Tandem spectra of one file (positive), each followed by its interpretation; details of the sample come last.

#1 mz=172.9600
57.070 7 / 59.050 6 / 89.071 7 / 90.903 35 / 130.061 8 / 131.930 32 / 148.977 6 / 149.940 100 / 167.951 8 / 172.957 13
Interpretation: Likely inorganic or metal-containing ion. Observed at 646 s.

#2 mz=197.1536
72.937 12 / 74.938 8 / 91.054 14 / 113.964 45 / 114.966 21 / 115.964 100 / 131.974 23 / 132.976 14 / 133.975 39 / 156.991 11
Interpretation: Best ion formula, uncertain: C12H21O2+. Some main peaks are unassigned, so the spectrum may be mixed. Observed at 633 s.

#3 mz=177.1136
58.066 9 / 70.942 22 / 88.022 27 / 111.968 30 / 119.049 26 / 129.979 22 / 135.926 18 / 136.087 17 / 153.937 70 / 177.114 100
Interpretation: Best ion formula, uncertain: C9H13N4+. Another ion of the same compound would help confirm this. Observed at 624 s.

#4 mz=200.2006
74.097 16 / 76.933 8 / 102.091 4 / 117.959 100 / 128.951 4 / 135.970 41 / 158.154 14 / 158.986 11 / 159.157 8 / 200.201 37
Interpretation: C12H26NO+; most likely C12H25NO as [M+H]+. No structure assigned. Some main peaks are unassigned, so the spectrum may be mixed. Observed at 636 s.

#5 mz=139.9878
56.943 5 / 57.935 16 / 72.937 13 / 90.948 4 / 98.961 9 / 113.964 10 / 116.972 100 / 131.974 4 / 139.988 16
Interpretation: Likely inorganic or metal-containing ion. Observed at 646 s.

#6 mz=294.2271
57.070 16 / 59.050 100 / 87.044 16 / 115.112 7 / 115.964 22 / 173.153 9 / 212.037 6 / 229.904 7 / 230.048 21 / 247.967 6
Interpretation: C14H32NO5+; most likely C14H28O5 as [M+NH4]+. No structure assigned. Observed at 635 s.
Fragment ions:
  57.070 C4H9+
  59.050 C3H7O+
  87.044 C4H7O2+
  115.112 C7H15O+ (C7H17NO4 lost)
  173.153 C10H21O2+ (C4H11NO3 lost)

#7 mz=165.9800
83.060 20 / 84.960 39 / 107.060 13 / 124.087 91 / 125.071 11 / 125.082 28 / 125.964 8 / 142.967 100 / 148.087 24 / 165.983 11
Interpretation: No confident formula. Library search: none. Observed at 627 s.

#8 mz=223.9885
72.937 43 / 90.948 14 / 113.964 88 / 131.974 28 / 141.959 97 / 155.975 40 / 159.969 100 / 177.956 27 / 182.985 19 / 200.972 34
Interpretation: Likely inorganic or metal-containing ion. Observed at 644 s.

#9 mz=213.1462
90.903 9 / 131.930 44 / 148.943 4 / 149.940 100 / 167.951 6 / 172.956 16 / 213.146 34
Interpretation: Likely inorganic or metal-containing ion. Observed at 622 s.

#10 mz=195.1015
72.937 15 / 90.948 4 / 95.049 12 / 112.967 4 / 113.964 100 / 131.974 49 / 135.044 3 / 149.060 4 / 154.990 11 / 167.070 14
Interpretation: Best ion formula, uncertain: C11H15O3+. Some main peaks are unassigned, so the spectrum may be mixed. Observed at 634 s.

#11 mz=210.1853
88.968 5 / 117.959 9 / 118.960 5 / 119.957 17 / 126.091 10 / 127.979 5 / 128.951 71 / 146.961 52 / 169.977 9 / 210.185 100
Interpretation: Likely inorganic or metal-containing ion. Observed at 623 s.

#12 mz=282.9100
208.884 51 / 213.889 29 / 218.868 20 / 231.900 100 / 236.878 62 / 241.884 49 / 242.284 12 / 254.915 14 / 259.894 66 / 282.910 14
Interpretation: Likely inorganic or metal-containing ion. Observed at 633 s.

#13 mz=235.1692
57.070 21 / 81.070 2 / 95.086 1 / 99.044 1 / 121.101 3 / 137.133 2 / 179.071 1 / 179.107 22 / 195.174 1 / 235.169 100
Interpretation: [M+H]+ of C15H22O2; a weak lead is 3,5-Ditert-butyl-4-hydroxybenzaldehyde, CC(C)(C)c1cc(C=O)cc(C(C)(C)C)c1O or something close to it. Observed at 639 s.
Fragment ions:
  57.070 C4H9+ (C11H14O2 lost)
  81.070 C6H9+ (C9H14O2 lost)
  95.086 C7H11+ (C8H12O2 lost)
  99.044 C5H7O2+ (C10H16 lost)
  121.101 C9H13+ (C6H10O2 lost)
  137.133 C10H17+ (C5H6O2 lost)
  179.107 C11H15O2+ (C4H8 lost)
  235.169 precursor
Chance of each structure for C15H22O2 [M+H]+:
  3,5-Ditert-butyl-4-hydroxybenzaldehyde, CC(C)(C)c1cc(C=O)cc(C(C)(C)C)c1O: 0.44
  3,5-Di-tert-butylsalicylaldehyde, CC(C)(C)c1cc(C=O)c(O)c(C(C)(C)C)c1: 0.06
  other: 0.50

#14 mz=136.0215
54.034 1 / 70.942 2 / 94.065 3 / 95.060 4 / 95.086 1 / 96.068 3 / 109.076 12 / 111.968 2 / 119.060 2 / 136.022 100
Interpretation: Best ion formula, uncertain: C7H6NS+. This spectrum alone may not be enough to confirm it. Observed at 640 s.

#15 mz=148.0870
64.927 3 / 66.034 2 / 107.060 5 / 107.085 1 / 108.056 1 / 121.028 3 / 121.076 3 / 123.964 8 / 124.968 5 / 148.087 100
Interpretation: Ion formula C8H10N3+; adduct and structure open. Observed at 632 s.

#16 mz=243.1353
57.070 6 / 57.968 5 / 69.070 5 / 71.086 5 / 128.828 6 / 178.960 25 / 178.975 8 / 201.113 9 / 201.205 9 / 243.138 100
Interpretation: By mass alone: 71.086 C5H11+, 69.070 C5H9+, 57.070 C4H9+. No confident formula. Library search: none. Observed at 638 s.

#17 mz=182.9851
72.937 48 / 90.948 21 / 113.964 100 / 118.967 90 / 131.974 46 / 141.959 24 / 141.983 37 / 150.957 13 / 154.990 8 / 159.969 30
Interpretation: Likely inorganic or metal-containing ion. Observed at 627 s.

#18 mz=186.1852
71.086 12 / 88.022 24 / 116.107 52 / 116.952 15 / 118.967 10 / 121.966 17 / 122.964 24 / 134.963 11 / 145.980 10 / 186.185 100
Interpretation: Best ion formula, uncertain: C11H24NO+. Observed at 635 s.

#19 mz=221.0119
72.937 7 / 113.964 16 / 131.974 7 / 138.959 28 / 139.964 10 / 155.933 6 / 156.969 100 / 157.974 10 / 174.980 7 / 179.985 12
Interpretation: Likely inorganic or metal-containing ion. Observed at 623 s.

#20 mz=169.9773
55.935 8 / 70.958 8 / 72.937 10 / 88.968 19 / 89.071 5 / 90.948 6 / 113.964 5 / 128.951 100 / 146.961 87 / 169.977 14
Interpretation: Likely inorganic or metal-containing ion. Observed at 635 s.

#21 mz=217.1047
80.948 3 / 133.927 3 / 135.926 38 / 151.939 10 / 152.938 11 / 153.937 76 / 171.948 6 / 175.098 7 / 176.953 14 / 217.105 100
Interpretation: Likely inorganic or metal-containing ion. Observed at 628 s.

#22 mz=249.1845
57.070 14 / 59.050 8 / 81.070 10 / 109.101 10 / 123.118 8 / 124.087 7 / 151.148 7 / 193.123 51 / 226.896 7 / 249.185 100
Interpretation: C16H25O2+; most likely C16H24O2 as [M+H]+. No structure assigned. Observed at 640 s.
Fragment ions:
  57.070 C4H9+ (C12H16O2 lost)
  59.050 C3H7O+ (C13H18O lost)
  81.070 C6H9+ (C10H16O2 lost)
  109.101 C8H13+ (C8H12O2 lost)
  151.148 C11H19+ (C5H6O2 lost)
  193.123 C12H17O2+ (C4H8 lost)
  249.185 precursor
Chance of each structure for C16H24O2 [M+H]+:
  3',5'-Bis(tert-butyl)-4'-hydroxyacetophenone, CC(=O)c1cc(C(C)(C)C)c(O)c(C(C)(C)C)c1: 0.38
  1-(4-butoxyphenyl)hexan-1-one, CCCCCC(=O)c1ccc(OCCCC)cc1: 0.19
  [2,6-di(butan-2-yl)phenyl] acetate, CCC(C)c1cccc(C(C)CC)c1OC(C)=O: 0.05
  other: 0.38

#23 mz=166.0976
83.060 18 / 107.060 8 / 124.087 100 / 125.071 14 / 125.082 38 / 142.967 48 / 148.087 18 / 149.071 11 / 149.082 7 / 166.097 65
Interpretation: C8H12N3O+; most likely C8H11N3O as [M+H]+. No structure assigned. Observed at 638 s.
Fragment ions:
  83.060 C4H7N2+ (C4H5NO lost)
  107.060 C6H7N2+ (C2H5NO lost)
  124.087 C6H10N3+ (C2H2O lost)
  125.071 C6H9N2O+ (C2H3N lost)
  148.087 C8H10N3+ (H2O lost)
  149.071 C8H9N2O+ (NH3 lost)
  166.097 precursor

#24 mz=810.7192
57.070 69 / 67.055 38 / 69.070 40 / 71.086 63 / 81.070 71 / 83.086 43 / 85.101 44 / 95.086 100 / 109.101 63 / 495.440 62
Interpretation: By mass alone: 109.101 C8H13+, 95.086 C7H11+, 85.101 C6H13+, 83.086 C6H11+, 81.070 C6H9+, 71.086 C5H11+, 69.070 C5H9+, 67.055 C5H7+, 57.070 C4H9+. No confident formula. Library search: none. Observed at 647 s.

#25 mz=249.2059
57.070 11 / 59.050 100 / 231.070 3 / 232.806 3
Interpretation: C13H29O4+; most likely C13H28O4 as [M+H]+. No structure assigned. Observed at 628 s.
Fragment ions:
  57.070 C4H9+ (C9H20O4 lost)
  59.050 C3H7O+ (C10H22O3 lost)
Chance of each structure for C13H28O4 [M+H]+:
  Tri(propylene glycol) butyl ether, CCCCOCC(C)OCC(C)OCC(C)O: 0.15
  Tripropylene glycol butyl ether, CCCCOC(CC)OC(C)COC(O)CC: 0.07
  1-[1-(2-butoxypropoxy)propan-2-yloxy]propan-2-ol, CCCCOC(C)COCC(C)OCC(C)O: 0.03
  other: 0.75

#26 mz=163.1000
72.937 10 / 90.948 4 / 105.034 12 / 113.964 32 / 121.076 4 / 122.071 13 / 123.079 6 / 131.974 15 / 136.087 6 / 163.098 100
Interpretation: No confident formula. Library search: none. Observed at 638 s.

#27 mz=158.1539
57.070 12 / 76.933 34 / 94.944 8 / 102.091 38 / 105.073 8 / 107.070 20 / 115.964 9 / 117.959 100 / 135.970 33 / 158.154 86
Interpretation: Best ion formula, uncertain: C9H20NO+. Some main peaks are unassigned, so the spectrum may be mixed. Observed at 625 s.

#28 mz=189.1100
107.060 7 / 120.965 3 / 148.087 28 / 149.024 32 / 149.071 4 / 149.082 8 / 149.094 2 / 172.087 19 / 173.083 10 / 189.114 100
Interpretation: By mass alone: 107.060 C6H7N2+. No confident formula. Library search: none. Observed at 630 s.

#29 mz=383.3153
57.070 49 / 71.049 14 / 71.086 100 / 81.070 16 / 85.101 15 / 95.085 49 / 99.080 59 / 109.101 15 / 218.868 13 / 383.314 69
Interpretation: C23H43O4+; most likely C23H44O5 as [M+H-H2O]+. No structure assigned. Observed at 637 s.
Fragment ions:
  57.070 C4H9+
  71.049 C4H7O+
  71.086 C5H11+
  81.070 C6H9+
  85.101 C6H13+
  95.085 C7H11+
  99.080 C6H11O+
  109.101 C8H13+
  383.314 precursor

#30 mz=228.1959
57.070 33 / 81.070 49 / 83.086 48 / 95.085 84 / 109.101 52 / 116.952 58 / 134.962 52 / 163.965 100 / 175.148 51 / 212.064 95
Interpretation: Best ion formula, uncertain: C13H26NO2+. Observed at 626 s.
Fragment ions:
  57.070 C4H9+ (C9H17NO2 lost)
  81.070 C6H9+ (C7H17NO2 lost)
  83.086 C6H11+ (C7H15NO2 lost)
  95.085 C7H11+ (C6H15NO2 lost)
  109.101 C8H13+ (C5H13NO2 lost)
  175.148 C13H19+ (2 H2O + NH3 lost)

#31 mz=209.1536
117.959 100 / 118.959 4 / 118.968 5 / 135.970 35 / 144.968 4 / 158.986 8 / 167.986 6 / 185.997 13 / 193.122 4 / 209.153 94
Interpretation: Best ion formula, uncertain: C13H21O2+. This spectrum alone may not be enough to confirm it. Some main peaks are unassigned, so the spectrum may be mixed. Observed at 628 s.

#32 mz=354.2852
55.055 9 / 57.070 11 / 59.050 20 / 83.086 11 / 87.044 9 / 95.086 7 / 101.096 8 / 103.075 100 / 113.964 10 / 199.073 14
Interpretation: C17H40NO6+; most likely C17H36O6 as [M+NH4]+. No structure assigned. Observed at 639 s.
Fragment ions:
  55.055 C4H7+
  57.070 C4H9+
  59.050 C3H7O+
  83.086 C6H11+
  87.044 C4H7O2+
  95.086 C7H11+
  101.096 C6H13O+
  103.075 C5H11O2+
Chance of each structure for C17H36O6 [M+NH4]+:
  CCCCOCCOCCOCOCCOCCOCCCC: 0.23
  other: 0.77

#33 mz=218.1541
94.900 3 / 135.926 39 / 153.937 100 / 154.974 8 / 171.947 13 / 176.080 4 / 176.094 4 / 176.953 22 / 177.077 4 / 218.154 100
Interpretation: Best ion formula, uncertain: C14H20NO+. This spectrum alone may not be enough to confirm it. Some main peaks are unassigned, so the spectrum may be mixed. Observed at 642 s.

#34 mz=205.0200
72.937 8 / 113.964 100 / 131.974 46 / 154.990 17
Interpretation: Likely inorganic or metal-containing ion. Observed at 625 s.

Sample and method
Acquired on: Q Exactive
Method: C18 RP-UHPLC positive, Q Exactive
Run type: blank
Data set: cheese cultures - Jan 2018
Tags: cheese, bacteria, fungi, untargeted
Accession: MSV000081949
